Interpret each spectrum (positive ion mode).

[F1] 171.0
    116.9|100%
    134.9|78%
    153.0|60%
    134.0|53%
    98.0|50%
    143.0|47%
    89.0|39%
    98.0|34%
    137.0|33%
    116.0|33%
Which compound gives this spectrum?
Likely inorganic or metal-containing ion. Estimated probability 0.80. RT = 2.5 min

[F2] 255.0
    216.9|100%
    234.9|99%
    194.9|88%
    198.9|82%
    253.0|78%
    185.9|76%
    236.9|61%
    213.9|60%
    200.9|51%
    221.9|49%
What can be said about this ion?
Likely inorganic or metal-containing ion. Estimated probability 0.65. RT = 2.6 min

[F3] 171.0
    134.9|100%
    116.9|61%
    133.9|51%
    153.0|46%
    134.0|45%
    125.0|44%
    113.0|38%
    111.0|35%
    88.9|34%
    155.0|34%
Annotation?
Likely inorganic or metal-containing ion. Estimated probability 0.65. RT = 2.7 min

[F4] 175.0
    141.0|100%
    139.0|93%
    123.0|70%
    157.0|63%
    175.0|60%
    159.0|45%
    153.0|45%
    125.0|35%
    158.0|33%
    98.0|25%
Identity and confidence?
Likely inorganic or metal-containing ion. Estimated probability 0.65. RT = 2.6 min

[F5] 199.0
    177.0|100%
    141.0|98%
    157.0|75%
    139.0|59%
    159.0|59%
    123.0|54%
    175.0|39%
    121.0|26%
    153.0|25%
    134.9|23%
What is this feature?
Likely inorganic or metal-containing ion. Estimated probability 0.80. RT = 2.5 min

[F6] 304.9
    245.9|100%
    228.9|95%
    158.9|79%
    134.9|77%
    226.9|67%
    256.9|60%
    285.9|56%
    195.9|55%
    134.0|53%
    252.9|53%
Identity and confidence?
Likely inorganic or metal-containing ion. Estimated probability 0.65. RT = 2.7 min

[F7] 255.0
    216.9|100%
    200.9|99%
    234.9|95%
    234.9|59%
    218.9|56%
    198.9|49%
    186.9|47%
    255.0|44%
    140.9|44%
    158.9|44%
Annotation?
Likely inorganic or metal-containing ion. Estimated probability 0.65. RT = 2.7 min

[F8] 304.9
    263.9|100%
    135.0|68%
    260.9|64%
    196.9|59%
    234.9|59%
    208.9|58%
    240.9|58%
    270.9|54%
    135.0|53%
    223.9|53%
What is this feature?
Likely inorganic or metal-containing ion. Estimated probability 0.65. RT = 2.5 min

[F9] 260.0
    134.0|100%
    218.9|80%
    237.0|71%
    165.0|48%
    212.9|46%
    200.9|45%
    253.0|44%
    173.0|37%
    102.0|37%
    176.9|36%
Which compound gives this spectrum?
Likely inorganic or metal-containing ion. Estimated probability 0.65. RT = 2.5 min

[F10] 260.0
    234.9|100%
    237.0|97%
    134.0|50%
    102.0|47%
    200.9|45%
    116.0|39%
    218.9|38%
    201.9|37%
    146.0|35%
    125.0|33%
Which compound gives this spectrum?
Likely inorganic or metal-containing ion. Estimated probability 0.65. RT = 2.5 min

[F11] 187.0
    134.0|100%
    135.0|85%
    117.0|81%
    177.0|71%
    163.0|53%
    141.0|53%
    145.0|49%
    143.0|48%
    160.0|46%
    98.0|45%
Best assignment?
Likely inorganic or metal-containing ion. Estimated probability 0.65. RT = 2.6 min

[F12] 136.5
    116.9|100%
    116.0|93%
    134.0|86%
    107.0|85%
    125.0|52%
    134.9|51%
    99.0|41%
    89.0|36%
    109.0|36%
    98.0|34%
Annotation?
Likely inorganic or metal-containing ion. Estimated probability 0.80. RT = 2.6 min

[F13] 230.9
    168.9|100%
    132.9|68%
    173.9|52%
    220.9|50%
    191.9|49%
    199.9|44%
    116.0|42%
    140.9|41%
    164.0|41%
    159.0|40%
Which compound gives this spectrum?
Likely inorganic or metal-containing ion. Estimated probability 0.65. RT = 2.6 min

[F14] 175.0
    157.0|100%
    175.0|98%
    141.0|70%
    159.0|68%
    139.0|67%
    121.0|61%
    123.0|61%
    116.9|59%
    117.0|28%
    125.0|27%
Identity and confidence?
Likely inorganic or metal-containing ion. Estimated probability 0.65. RT = 2.7 min

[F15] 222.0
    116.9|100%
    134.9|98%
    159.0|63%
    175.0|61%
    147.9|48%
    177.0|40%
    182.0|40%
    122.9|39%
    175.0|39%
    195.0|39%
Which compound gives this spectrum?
Likely inorganic or metal-containing ion. Estimated probability 0.65. RT = 2.7 min
